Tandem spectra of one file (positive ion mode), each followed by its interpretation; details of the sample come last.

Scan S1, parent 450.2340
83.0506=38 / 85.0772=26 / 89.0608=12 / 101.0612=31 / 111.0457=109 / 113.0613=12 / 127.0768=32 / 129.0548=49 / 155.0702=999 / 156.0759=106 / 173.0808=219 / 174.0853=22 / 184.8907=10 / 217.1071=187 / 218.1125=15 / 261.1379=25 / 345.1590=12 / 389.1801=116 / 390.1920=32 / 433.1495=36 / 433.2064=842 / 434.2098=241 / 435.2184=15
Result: Fragments: 433.2064 C20H33O10+, 173.0808 C8H13O4+, 155.0702 C8H11O3+. Likely 1,4,7,14,17,20-hexaoxacyclohexacosane-8,13,21,26-tetrone, O=C1CCCCC(=O)OCCOCCOC(=O)CCCCC(=O)OCCOCCO1 (C20H32O10, [M+NH4]+). Likely class: Carboxylic acids and derivatives. RT 542 s.
Ranked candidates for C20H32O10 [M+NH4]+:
1,4,7,14,17,20-hexaoxacyclohexacosane-8,13,21,26-tetrone, O=C1CCCCC(=O)OCCOCCOC(=O)CCCCC(=O)OCCOCCO1 74%
not listed 26%

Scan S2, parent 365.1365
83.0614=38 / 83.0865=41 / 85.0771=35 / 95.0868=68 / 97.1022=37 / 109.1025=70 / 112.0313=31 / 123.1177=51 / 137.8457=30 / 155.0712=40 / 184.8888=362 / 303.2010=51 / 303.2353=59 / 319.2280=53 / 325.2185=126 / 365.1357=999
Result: Low-mass fragments fit 123.1177 C9H15+, 109.1025 C8H13+, 97.1022 C7H13+, 95.0868 C7H11+, 85.0771 C4H9N2+, 83.0865 C6H11+, 83.0614 C4H7N2+. Formula: undetermined. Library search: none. RT 548 s.

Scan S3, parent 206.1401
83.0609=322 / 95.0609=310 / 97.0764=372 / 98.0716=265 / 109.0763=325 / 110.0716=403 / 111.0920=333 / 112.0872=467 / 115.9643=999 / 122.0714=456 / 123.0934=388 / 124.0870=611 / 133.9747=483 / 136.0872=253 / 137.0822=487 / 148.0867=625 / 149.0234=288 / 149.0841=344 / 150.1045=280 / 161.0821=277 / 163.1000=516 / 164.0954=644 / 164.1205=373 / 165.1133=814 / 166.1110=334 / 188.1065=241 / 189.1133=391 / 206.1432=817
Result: Precursor loses NH3 to 189.1133, C2H7N to 161.0821. Low-mass fragments fit 136.0872 C7H10N3+, 124.0870 C6H10N3+, 122.0714 C6H8N3+, 111.0920 C6H11N2+, 109.0763 C6H9N2+, 97.0764 C5H9N2+, 95.0609 C5H7N2+, 83.0609 C4H7N2+. Formula: undetermined. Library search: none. RT 548 s.

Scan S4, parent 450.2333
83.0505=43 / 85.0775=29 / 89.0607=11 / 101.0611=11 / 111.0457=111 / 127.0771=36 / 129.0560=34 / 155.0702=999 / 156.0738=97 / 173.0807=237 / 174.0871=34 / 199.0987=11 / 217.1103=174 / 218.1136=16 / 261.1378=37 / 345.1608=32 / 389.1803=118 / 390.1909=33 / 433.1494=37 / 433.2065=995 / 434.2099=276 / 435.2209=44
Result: Main product ions: 433.2065 C20H33O10+, 155.0702 C8H11O3+. Likely 1,4,7,14,17,20-hexaoxacyclohexacosane-8,13,21,26-tetrone, O=C1CCCCC(=O)OCCOCCOC(=O)CCCCC(=O)OCCOCCO1 (C20H32O10, [M+NH4]+). Likely class: Carboxylic acids and derivatives. RT 548 s.
Ranked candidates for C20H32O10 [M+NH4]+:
1,4,7,14,17,20-hexaoxacyclohexacosane-8,13,21,26-tetrone, O=C1CCCCC(=O)OCCOCCOC(=O)CCCCC(=O)OCCOCCO1 74%
not listed 26%

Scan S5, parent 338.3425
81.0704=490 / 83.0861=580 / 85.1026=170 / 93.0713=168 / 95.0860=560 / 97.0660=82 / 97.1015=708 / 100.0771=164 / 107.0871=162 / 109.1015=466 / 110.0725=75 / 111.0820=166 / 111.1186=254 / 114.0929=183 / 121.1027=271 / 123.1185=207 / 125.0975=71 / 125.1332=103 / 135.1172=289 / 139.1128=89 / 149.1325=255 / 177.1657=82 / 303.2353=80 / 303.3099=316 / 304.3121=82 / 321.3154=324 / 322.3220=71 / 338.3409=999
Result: Fragments: 97.1015 C7H13+, 83.0861 C6H11+. Likely formula C22H43NO ([M+H]+, ion C22H44NO+). Likely class: Fatty Acyls. RT 549 s.

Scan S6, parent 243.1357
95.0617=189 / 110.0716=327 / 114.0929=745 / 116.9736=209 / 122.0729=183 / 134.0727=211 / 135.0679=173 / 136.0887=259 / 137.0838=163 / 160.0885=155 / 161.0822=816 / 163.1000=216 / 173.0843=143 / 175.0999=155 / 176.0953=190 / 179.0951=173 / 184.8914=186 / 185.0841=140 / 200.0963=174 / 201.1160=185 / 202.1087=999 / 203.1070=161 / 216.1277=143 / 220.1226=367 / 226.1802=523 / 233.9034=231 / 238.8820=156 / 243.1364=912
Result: The ion is C12H15N6+. Another ion of the same compound would help confirm this. RT 546 s.

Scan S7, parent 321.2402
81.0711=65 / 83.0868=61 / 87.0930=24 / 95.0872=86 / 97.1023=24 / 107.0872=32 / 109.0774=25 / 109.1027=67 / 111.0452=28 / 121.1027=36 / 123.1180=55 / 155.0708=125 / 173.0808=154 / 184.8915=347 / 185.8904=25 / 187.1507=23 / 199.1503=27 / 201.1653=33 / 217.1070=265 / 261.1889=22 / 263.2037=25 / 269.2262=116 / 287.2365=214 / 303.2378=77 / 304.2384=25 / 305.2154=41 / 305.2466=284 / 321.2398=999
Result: Best ion formula, uncertain: C18H34NaO3+. This scan alone may not settle the call. RT 542 s.

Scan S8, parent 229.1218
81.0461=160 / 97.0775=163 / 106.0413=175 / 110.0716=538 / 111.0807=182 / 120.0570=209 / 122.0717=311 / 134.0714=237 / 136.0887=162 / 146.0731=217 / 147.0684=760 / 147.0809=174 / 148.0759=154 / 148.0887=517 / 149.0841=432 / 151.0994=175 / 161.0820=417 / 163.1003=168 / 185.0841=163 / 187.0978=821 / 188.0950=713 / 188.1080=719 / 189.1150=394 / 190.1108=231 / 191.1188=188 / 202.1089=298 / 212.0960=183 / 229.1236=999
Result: Precursor loses NH3 to 212.0960. Low-mass fragments fit 81.0461 C4H5N2+. Formula: undetermined. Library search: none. RT 545 s.

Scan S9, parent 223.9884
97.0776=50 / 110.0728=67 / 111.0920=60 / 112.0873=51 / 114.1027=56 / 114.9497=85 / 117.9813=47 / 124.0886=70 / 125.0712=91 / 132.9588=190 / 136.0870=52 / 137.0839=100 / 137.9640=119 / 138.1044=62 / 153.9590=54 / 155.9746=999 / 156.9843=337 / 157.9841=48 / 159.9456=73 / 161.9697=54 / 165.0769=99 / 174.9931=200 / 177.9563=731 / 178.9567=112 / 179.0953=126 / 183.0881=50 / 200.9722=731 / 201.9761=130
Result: Likely inorganic or metal-containing ion. RT 547 s.

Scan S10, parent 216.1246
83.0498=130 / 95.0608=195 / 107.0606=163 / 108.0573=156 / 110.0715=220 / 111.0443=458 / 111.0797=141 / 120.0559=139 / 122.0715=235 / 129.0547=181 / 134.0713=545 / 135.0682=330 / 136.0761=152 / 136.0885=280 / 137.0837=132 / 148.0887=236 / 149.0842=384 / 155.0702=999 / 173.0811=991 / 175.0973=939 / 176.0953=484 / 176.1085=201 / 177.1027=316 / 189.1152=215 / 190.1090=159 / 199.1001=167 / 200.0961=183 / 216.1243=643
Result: Precursor loses NH3 to 199.1001, HCN to 189.1152. Best ion formula, uncertain: C11H14N5+. This spectrum alone may not be enough to confirm it. RT 542 s.

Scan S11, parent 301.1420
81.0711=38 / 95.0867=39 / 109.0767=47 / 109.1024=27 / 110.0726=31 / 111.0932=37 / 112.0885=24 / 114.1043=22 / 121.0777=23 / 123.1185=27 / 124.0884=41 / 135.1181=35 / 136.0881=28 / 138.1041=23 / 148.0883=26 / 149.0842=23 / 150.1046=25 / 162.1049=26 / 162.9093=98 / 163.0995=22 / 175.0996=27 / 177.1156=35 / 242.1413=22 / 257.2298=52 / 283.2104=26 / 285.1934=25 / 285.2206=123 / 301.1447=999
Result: Low-mass fragments fit 135.1181 C10H15+, 111.0932 C6H11N2+, 109.1024 C8H13+, 109.0767 C6H9N2+, 95.0867 C7H11+, 81.0711 C6H9+. Formula: undetermined. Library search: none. RT 543 s.

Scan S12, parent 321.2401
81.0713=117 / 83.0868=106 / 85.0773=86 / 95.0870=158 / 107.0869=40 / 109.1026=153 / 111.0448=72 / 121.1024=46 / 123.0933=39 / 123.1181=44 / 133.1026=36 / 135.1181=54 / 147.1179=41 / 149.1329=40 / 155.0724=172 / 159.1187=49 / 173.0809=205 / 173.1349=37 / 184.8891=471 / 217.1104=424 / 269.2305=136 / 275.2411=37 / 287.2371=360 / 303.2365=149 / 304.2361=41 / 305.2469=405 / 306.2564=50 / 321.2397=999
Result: Best ion formula, uncertain: C18H34NaO3+. This scan alone may not settle the call. RT 548 s.

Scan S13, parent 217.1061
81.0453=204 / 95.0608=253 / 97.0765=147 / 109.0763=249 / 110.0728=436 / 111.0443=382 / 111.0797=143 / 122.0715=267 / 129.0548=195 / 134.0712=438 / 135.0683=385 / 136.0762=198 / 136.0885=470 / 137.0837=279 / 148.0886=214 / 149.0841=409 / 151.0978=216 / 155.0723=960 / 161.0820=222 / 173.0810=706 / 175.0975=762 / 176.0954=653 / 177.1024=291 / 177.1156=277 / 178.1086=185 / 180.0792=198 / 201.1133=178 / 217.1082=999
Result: Precursor loses C2H2O to 175.0975. Best ion formula, uncertain: C9H14N4NaO+. This scan alone may not settle the call. RT 546 s.

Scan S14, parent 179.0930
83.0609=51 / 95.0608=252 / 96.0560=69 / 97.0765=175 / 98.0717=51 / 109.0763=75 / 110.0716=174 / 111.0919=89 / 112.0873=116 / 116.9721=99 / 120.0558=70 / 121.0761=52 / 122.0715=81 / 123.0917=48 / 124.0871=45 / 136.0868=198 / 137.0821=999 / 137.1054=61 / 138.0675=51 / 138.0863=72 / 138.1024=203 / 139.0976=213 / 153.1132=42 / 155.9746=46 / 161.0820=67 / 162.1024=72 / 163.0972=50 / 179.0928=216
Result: Precursor loses C2H2O to 137.0821, HNCO to 136.0868. Main product ions: 137.0821 C6H9N4+, 95.0608 C5H7N2+. Likely formula C8H10N4O ([M+H]+, ion C8H11N4O+). RT 544 s.

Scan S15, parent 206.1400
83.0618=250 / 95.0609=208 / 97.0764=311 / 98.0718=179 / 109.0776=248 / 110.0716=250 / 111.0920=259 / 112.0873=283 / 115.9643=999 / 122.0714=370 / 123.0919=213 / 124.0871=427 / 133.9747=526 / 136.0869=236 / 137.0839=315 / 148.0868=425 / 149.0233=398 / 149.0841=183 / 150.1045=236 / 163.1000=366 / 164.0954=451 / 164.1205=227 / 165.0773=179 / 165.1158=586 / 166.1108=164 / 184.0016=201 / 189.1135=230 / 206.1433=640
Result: Precursor loses NH3 to 189.1135. Low-mass fragments fit 148.0868 C8H10N3+, 136.0869 C7H10N3+, 124.0871 C6H10N3+, 123.0919 C7H11N2+, 122.0714 C6H8N3+, 111.0920 C6H11N2+, 97.0764 C5H9N2+, 83.0618 C4H7N2+. Formula: undetermined. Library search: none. RT 542 s.

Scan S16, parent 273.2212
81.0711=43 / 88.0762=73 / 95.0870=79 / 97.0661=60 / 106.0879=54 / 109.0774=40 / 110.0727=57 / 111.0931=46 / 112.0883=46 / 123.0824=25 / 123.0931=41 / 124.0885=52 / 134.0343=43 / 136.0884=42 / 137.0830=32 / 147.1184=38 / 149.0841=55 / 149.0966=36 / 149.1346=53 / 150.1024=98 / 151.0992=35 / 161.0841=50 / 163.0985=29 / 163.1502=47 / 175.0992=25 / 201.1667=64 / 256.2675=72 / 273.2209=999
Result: Best ion formula, uncertain: C19H29O+. This scan alone may not settle the call. RT 543 s.

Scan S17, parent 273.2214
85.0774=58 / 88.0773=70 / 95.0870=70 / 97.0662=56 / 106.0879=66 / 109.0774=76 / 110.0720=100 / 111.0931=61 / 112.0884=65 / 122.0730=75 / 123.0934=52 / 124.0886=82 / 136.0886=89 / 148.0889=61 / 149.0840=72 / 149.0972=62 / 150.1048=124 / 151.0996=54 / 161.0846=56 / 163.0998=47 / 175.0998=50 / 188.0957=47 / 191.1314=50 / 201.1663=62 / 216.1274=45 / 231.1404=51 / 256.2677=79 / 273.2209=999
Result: Low-mass fragments fit 149.0972 C10H13O+, 97.0662 C6H9O+, 95.0870 C7H11+. Formula: undetermined. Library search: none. RT 549 s.

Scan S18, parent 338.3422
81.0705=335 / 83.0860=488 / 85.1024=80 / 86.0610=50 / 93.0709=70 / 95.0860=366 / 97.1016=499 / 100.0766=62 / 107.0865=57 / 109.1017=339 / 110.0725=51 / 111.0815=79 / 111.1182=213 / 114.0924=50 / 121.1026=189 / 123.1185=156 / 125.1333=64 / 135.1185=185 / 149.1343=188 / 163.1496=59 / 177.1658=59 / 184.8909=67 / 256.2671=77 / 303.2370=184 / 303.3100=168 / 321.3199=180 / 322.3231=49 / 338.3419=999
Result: Main product ions: 111.1182 C8H15+, 109.1017 C8H13+, 97.1016 C7H13+, 95.0860 C7H11+, 83.0860 C6H11+, 81.0705 C6H9+. Likely formula C22H43NO ([M+H]+, ion C22H44NO+). Likely class: Fatty Acyls. RT 543 s.

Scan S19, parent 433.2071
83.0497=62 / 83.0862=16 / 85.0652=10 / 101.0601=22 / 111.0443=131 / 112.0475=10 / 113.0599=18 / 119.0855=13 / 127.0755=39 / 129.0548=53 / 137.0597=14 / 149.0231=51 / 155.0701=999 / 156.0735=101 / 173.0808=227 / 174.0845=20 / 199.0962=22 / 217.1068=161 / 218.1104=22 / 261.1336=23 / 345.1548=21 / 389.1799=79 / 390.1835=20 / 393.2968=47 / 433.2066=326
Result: Assigned ions: 217.1068 C10H17O5+, 173.0808 C8H13O4+, 155.0701 C8H11O3+, 111.0443 C6H7O2+. [M+H]+ of C20H32O10; best candidate, uncertain: 1,4,7,14,17,20-hexaoxacyclohexacosane-8,13,21,26-tetrone, O=C1CCCCC(=O)OCCOCCOC(=O)CCCCC(=O)OCCOCCO1. Likely class: Carboxylic acids and derivatives. RT 546 s.
Ranked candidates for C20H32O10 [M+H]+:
1,4,7,14,17,20-hexaoxacyclohexacosane-8,13,21,26-tetrone, O=C1CCCCC(=O)OCCOCCOC(=O)CCCCC(=O)OCCOCCO1 67%
not listed 33%

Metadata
Organism or sample type: Homo sapiens
Acquired on: Q Exactive
Study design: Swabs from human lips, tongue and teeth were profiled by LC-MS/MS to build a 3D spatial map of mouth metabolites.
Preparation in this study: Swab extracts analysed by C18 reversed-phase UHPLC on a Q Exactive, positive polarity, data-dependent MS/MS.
Material: mouth swab
Method: C18 RP-UHPLC, Q Exactive, positive mode
Title: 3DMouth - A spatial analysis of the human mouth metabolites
Keywords: Human, Swab, Mouth, Teeth
